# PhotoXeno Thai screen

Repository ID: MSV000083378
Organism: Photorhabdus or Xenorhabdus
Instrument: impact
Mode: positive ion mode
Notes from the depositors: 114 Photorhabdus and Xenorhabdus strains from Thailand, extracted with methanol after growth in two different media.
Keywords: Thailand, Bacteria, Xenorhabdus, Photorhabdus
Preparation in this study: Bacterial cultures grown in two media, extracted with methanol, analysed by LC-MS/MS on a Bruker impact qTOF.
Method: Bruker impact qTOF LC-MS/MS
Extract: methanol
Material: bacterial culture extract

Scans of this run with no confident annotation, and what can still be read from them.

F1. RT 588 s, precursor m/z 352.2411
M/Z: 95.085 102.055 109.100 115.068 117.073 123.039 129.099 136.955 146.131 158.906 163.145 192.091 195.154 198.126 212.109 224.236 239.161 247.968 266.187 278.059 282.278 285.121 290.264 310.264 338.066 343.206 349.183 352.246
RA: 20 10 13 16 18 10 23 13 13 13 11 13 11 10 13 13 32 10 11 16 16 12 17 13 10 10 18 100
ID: Tentative composition C18H35NNaO4+. This ion alone may not settle the call.

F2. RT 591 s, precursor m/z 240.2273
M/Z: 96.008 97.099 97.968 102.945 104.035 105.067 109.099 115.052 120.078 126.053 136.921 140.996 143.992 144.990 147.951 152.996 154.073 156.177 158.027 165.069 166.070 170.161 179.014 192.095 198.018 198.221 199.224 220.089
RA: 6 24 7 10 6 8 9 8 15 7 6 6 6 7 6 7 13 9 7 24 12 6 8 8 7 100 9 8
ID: Fragments with one fitting formula: 97.099 C7H13+. No confident formula. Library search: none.

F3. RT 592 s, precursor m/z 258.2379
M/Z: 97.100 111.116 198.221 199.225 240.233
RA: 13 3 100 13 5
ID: Tentative composition C15H32NO2+. This ion alone may not settle the call. (p = 0.73).
Assigned peaks: 97.100 = C7H13+; 198.221 = C13H28N+; 240.233 = C15H30NO+

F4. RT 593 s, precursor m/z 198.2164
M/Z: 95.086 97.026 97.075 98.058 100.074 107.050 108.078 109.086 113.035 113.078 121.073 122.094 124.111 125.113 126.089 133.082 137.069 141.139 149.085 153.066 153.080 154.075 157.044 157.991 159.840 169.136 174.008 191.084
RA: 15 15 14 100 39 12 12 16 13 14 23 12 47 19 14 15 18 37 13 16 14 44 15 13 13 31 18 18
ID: No confident formula. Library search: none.

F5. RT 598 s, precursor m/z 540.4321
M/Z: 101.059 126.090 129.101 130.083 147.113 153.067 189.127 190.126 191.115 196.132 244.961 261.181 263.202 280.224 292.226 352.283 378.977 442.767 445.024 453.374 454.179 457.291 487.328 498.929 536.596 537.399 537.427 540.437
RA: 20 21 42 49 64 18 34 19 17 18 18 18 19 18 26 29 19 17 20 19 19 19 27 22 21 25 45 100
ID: Tentative composition C30H58N3O5+. A better scan would help confirm this. (p = 0.73).
Assigned peaks: 101.059 = C5H9O2+; 126.090 = C7H12NO+; 147.113 = C6H15N2O2+; 153.067 = C12H9+; 189.127 = C13H17O+; 196.132 = C11H18NO2+; 292.226 = C18H30NO2+; 540.437 = C30H58N3O5+ (precursor)

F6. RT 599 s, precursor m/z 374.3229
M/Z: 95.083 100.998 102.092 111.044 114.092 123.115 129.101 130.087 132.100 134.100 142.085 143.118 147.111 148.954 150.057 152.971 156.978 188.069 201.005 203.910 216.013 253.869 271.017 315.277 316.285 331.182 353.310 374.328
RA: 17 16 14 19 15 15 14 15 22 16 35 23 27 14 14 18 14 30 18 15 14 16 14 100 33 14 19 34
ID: Fragments with one fitting formula: 147.111 C6H15N2O2+, 102.092 C5H12NO+. Ranked ion formulas (unconfirmed): C21H44NO4+, score 0.38. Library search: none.

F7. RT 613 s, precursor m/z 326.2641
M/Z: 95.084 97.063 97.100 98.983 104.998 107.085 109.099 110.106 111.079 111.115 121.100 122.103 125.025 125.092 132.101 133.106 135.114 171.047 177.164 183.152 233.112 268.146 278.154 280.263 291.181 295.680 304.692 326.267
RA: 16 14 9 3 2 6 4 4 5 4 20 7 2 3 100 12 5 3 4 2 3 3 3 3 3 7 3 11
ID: Tentative composition C19H36NO3+. A better scan would help confirm this. (p = 0.86).
Assigned peaks: 95.084 = C7H11+; 97.063 = C6H9O+; 97.100 = C7H13+; 107.085 = C8H11+; 109.099 = C8H13+; 111.079 = C7H11O+; 121.100 = C9H13+; 132.101 = C6H14NO2+; 177.164 = C13H21+; 326.267 = C19H36NO3+ (precursor)

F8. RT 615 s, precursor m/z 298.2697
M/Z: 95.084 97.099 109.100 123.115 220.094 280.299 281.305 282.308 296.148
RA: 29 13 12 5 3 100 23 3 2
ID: Tentative composition C18H36NO2+. A better scan would help confirm this. Some main peaks are unassigned, so the spectrum may be mixed.

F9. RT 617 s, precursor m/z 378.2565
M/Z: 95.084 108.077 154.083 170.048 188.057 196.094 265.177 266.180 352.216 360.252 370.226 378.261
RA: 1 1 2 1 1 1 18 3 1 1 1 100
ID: C20H37NNaO4+; most likely C20H37NO4 as [M+Na]+. No structure assigned. Likely class: Carboxylic acids and derivatives. This ion alone may not settle the call. (p = 0.88).
Assigned peaks: 154.083 = C6H13NNaO2+; 360.252 = C20H35NNaO3+; 378.261 = C20H37NNaO4+ (precursor)

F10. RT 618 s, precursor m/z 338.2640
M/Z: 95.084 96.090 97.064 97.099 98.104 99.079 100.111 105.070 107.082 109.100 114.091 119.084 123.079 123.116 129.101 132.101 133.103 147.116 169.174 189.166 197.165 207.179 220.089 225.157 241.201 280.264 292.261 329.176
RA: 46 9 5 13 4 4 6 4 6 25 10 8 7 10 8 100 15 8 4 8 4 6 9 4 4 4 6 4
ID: C20H36NO3+; most likely C20H35NO3 as [M+H]+. No structure assigned. (p = 0.71).
Assigned peaks: 95.084 = C7H11+; 97.064 = C6H9O+; 97.099 = C7H13+; 100.111 = C6H14N+; 109.100 = C8H13+; 114.091 = C6H12NO+; 119.084 = C9H11+; 123.079 = C8H11O+; 123.116 = C9H15+; 132.101 = C6H14NO2+; 147.116 = C11H15+; 292.261 = C19H34NO+

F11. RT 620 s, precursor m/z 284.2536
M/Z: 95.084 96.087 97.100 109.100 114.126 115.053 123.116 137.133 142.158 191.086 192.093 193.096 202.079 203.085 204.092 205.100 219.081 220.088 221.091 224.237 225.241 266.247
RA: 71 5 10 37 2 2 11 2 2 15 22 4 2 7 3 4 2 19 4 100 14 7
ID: Tentative composition C17H34NO2+. A better scan would help confirm this. (p = 0.84).
Assigned peaks: 95.084 = C7H11+; 97.100 = C7H13+; 109.100 = C8H13+; 123.116 = C9H15+; 224.237 = C15H30N+; 266.247 = C17H32NO+

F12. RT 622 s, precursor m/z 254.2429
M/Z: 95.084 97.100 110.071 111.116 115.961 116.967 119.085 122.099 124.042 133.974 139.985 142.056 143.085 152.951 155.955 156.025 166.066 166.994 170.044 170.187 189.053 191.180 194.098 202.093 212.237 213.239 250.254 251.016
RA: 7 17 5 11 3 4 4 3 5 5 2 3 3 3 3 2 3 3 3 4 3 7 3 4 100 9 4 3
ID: C16H32NO+; most likely C16H31NO as [M+H]+. No structure assigned. A better scan would help confirm this. (p = 0.76).
Assigned peaks: 95.084 = C7H11+; 97.100 = C7H13+; 111.116 = C8H15+; 119.085 = C9H11+; 191.180 = C14H23+; 212.237 = C14H30N+

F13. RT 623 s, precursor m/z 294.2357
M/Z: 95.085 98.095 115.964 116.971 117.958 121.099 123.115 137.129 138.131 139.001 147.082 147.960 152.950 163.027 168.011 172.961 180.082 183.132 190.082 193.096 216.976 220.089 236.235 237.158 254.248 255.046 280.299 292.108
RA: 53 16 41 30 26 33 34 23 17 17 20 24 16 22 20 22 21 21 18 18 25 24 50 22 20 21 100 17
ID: Fragments with one fitting formula: 98.095 C6H12N+. No confident formula. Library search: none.

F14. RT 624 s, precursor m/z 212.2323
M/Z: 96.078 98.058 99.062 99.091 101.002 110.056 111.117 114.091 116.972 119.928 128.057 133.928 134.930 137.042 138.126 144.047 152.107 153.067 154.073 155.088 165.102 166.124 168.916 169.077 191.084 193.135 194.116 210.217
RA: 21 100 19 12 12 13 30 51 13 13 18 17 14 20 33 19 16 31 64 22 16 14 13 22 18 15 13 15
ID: No confident formula. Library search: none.

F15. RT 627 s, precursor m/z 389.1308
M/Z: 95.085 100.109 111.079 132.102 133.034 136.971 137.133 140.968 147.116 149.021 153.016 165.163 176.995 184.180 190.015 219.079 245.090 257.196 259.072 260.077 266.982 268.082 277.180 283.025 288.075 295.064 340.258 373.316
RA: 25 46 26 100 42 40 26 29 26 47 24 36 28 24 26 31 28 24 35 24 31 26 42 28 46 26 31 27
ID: Fragments with one fitting formula: 137.133 C10H17+. No confident formula. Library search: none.

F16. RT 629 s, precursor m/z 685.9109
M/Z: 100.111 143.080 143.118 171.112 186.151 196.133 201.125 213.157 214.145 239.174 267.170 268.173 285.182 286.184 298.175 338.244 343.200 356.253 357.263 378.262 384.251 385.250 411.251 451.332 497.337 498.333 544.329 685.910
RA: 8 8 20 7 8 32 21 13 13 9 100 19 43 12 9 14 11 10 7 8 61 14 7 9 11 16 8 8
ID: Fragments with one fitting formula: 100.111 C6H14N+. No confident formula. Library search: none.

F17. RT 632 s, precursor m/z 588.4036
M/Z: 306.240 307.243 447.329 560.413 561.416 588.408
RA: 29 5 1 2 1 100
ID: [M+Na]+ of C30H55N5O5; a weak lead is Viscumamide, CCC(C)C1NC(=O)C(CC(C)C)NC(=O)C(C(C)CC)NC(=O)C(CC(C)C)NC(=O)C(CC(C)C)NC1=O or something close to it. Likely class: Carboxylic acids and derivatives. This ion alone may not settle the call. (p = 0.51).
Assigned peaks: 560.413 = C29H55N5NaO4+; 588.408 = C30H55N5NaO5+ (precursor)

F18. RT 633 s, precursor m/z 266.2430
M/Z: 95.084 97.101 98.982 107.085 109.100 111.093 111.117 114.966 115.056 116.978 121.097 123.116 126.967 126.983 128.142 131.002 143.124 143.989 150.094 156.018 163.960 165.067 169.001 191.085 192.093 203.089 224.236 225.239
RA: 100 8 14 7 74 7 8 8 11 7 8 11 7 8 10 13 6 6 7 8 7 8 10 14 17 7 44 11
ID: Tentative composition C17H32NO+. A better scan would help confirm this. (p = 0.73).
Assigned peaks: 95.084 = C7H11+; 97.101 = C7H13+; 107.085 = C8H11+; 109.100 = C8H13+; 111.117 = C8H15+; 123.116 = C9H15+; 128.142 = C8H18N+; 224.236 = C15H30N+

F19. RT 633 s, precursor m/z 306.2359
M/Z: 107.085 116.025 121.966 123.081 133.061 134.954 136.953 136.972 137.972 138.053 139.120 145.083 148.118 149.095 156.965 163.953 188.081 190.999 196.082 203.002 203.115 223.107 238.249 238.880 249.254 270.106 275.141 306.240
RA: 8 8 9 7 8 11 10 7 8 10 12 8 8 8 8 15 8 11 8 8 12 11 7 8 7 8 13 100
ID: Tentative composition C17H33NNaO2+. This ion alone may not settle the call.
